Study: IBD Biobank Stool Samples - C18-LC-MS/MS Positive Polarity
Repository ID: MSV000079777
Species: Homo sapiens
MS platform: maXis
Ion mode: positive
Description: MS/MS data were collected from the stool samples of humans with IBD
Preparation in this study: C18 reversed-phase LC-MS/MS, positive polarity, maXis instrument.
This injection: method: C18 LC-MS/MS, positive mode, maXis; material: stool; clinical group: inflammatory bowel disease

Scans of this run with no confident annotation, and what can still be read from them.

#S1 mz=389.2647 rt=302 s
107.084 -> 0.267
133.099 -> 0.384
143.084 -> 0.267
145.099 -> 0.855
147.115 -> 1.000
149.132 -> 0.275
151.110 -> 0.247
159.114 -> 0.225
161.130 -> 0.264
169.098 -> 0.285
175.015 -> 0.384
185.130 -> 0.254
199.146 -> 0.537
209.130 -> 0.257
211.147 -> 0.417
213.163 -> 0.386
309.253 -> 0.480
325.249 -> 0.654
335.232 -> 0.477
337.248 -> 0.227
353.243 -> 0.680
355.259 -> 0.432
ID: The ion is C24H37O4+. A better scan would help confirm this.

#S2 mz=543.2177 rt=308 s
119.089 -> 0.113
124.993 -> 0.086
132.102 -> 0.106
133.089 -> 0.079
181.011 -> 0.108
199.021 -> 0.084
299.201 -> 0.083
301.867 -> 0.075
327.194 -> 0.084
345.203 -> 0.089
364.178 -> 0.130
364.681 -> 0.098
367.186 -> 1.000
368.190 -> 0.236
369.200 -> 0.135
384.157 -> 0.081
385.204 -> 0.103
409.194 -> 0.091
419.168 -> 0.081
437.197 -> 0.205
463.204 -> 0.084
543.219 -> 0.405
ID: Tentative composition C27H36NaO10+.
Annotated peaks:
m/z 543.219 precursor
m/z 463.204 C26H32NaO6+ loss of CH4O4
m/z 409.194 C23H30NaO5+
m/z 369.200 C21H30NaO4+
m/z 367.186 C21H28NaO4+
m/z 181.011 C8H5O5+

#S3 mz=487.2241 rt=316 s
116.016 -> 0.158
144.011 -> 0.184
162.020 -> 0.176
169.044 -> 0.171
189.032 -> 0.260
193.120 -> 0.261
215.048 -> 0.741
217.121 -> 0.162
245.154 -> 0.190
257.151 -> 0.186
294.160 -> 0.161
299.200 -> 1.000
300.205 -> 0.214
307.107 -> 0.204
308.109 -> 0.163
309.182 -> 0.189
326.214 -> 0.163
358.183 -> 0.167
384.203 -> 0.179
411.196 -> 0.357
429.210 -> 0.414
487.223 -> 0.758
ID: Mass differences fit C5H7NO3 to 358.183. Formula: undetermined. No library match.

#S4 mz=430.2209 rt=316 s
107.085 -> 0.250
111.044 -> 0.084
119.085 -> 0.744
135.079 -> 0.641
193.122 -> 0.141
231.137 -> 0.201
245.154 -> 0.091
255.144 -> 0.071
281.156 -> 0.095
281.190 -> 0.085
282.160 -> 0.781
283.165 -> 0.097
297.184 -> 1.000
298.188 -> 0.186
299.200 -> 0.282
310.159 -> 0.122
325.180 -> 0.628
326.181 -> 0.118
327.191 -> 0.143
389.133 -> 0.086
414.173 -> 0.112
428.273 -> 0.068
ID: Fragments with one fitting formula: 119.085 C9H11+, 111.044 C6H7O2+, 107.085 C8H11+. Formula: undetermined. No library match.

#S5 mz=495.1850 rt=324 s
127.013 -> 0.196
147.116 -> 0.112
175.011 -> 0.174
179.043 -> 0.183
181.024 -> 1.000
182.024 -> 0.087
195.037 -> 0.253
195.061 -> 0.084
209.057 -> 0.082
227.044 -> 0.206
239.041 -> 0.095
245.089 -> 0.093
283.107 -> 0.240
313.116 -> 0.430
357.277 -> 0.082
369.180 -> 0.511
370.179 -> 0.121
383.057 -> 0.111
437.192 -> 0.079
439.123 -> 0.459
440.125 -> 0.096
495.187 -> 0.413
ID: Mass differences fit C4H8 to 439.123. Fragments with one fitting formula: 147.116 C11H15+. Formula: undetermined. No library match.

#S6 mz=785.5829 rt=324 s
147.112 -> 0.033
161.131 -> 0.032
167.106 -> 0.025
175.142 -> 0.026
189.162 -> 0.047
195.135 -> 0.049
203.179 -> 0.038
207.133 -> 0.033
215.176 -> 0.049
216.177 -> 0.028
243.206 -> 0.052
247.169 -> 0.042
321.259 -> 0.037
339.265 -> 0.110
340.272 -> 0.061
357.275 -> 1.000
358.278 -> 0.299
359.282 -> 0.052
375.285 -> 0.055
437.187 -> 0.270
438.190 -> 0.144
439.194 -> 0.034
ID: Tentative composition C48H81O8+.
Annotated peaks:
m/z 375.285 C24H39O3+
m/z 357.275 C24H37O2+
m/z 339.265 C24H35O+
m/z 247.169 C16H23O2+
m/z 189.162 C14H21+
Chance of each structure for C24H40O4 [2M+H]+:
Hyodeoxycholic acid, CC(CCC(=O)O)C1CCC2C3CC(O)C4CC(O)CCC4(C)C3CCC12C (24%)
ChenoDeoxyCholic acid, CC(CCC(=O)O)C1CCC2C3C(O)CC4CC(O)CCC4(C)C3CCC12C (6%)
Deoxycholic acid, CC(CCC(=O)O)C1CCC2C3CCC4CC(O)CCC4(C)C3CC(O)C12C (5%)
1beta,3alpha-Dihydroxy-5beta-cholan-24-oic Acid, CC(CCC(=O)O)C1CCC2C3CCC4CC(O)CC(O)C4(C)C3CCC12C (3%)
CC(CCC(=O)O)C1CCC2C3CCC4CC(O)CCC4(C)C3C(O)CC12C (3%)
something else (59%)

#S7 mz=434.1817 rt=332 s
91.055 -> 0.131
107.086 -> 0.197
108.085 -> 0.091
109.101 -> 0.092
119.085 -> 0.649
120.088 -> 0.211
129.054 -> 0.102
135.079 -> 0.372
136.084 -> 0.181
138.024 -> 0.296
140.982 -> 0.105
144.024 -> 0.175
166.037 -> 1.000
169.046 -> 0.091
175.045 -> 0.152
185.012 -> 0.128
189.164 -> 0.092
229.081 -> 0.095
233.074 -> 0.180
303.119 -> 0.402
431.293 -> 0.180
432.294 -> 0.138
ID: Fragments with one fitting formula: 119.085 C9H11+, 109.101 C8H13+, 107.086 C8H11+. Formula: undetermined. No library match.

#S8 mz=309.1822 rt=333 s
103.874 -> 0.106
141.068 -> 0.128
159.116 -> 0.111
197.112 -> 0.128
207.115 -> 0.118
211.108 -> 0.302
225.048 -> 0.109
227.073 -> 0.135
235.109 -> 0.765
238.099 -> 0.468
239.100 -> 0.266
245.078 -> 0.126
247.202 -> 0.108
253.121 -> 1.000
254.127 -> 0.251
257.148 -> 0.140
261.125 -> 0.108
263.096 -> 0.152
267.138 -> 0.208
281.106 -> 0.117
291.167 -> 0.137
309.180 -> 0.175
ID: Fragments with one fitting formula: 159.116 C12H15+. Ranked ion formulas (unconfirmed): C21H25O2+ 0.47. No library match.

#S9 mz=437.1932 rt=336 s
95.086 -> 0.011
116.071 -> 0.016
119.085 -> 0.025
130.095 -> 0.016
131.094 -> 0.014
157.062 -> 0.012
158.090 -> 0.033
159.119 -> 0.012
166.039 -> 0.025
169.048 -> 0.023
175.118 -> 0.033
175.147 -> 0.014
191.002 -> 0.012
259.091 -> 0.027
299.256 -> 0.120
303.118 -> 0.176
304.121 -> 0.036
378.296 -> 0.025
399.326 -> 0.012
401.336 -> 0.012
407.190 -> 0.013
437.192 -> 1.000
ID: Tentative composition C24H30NaO6+.
Annotated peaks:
m/z 437.192 precursor
m/z 303.118 C15H20NaO5+
m/z 259.091 C13H16NaO4+
m/z 175.147 C13H19+
m/z 169.048 C8H9O4+
m/z 166.039 C10H7NaO+•
m/z 157.062 C9H10NaO+
m/z 119.085 C9H11+
m/z 95.086 C7H11+
Chance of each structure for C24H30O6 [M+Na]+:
Eplerenone, COC(=O)C1CC2=CC(=O)CCC2(C)C23OC2CC2(C)C(CCC24CCC(=O)O4)C13 (26%)
Dimethyldibenzylidene sorbitol, Cc1ccc(C2OC3COC(c4ccc(C)c(C)c4)OC3C(C(O)CO)O2)cc1C (11%)
CCc1ccc(C2OC3COC(c4ccc(CC)cc4)OC3C(C(O)CO)O2)cc1 (6%)
Cc1cc(C)cc(C2OC3COC(c4cc(C)cc(C)c4)OC3C(C(O)CO)O2)c1 (4%)
something else (53%)

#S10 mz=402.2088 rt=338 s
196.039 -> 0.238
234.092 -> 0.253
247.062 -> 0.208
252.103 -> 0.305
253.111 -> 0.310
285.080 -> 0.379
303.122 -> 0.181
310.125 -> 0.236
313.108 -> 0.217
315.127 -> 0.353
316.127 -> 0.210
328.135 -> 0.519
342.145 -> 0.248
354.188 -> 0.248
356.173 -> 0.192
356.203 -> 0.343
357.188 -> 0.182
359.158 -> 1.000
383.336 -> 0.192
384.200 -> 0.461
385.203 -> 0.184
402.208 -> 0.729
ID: Mass differences fit CH3NO to 357.188, CH2O2 to 356.203. Formula: undetermined. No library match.

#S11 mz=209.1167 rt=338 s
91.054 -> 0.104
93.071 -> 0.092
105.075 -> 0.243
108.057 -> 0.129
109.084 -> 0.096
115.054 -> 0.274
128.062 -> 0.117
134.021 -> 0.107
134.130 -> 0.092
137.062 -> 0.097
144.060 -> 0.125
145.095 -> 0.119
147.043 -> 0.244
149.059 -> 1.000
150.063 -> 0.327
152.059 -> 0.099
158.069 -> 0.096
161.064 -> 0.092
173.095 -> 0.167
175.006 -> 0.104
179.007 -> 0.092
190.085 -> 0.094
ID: Likely formula C12H16O3 ([M+H]+, ion C12H17O3+).
Annotated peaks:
m/z 173.095 C12H13O+ loss of 2 H2O
m/z 149.059 C9H9O2+ loss of C3H8O
m/z 147.043 C9H7O2+ loss of C3H10O
m/z 128.062 C10H8+•
m/z 115.054 C9H7+ loss of C3H10O3
m/z 108.057 C7H8O+•
m/z 91.054 C7H7+

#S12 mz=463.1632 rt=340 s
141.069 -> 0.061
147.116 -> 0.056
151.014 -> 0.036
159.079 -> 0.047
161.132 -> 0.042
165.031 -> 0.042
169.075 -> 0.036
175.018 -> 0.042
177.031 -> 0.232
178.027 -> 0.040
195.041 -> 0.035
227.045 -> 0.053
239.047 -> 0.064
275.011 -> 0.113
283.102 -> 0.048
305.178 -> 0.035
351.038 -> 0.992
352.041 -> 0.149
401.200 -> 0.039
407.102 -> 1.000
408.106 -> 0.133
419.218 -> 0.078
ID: Mass differences fit C4H8 to 407.102. Fragments with one fitting formula: 147.116 C11H15+, 141.069 C11H9+. Formula: undetermined. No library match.

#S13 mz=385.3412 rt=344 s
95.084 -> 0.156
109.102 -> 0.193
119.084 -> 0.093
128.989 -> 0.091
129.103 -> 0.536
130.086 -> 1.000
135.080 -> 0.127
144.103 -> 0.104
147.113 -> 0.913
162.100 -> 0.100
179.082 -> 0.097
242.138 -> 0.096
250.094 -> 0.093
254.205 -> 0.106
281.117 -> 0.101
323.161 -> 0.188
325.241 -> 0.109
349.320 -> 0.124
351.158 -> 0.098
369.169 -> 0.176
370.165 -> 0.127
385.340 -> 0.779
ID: [M+H]+ of C22H44N2O3; a weak lead is Lys-C16:0, CCCCCCCCCCCCCCCC(=O)NC(CCCCN)C(=O)O or something close to it.
Annotated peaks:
m/z 385.340 precursor
m/z 349.320 C22H41N2O+ loss of 2 H2O
m/z 147.113 C6H15N2O2+
m/z 135.080 C9H11O+
m/z 130.086 C6H12NO2+
m/z 119.084 C9H11+
m/z 109.102 C8H13+
Chance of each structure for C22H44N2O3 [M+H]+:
2-amino-6-(hexadecanoylamino)hexanoic acid, CCCCCCCCCCCCCCCC(=O)NCCCCC(N)C(=O)O (21%)
Lys-C16:0, CCCCCCCCCCCCCCCC(=O)NC(CCCCN)C(=O)O (14%)
something else (65%)

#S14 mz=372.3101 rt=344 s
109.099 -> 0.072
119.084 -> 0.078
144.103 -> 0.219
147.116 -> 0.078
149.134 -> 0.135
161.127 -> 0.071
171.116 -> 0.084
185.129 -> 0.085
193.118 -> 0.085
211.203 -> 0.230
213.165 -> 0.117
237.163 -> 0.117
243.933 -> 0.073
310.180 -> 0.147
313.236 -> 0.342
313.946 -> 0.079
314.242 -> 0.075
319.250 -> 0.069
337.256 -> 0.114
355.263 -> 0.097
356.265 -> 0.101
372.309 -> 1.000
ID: Tentative composition C21H42NO4+.

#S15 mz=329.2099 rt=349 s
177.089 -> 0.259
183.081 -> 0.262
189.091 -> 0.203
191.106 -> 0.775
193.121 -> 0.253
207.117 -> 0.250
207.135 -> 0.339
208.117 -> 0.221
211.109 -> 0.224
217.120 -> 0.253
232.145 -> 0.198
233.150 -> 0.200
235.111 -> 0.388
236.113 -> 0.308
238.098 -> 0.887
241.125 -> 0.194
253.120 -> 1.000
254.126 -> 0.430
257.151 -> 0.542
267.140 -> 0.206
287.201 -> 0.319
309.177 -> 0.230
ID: Tentative composition C21H29O3+. Much of the strong signal is not assigned to this ion.
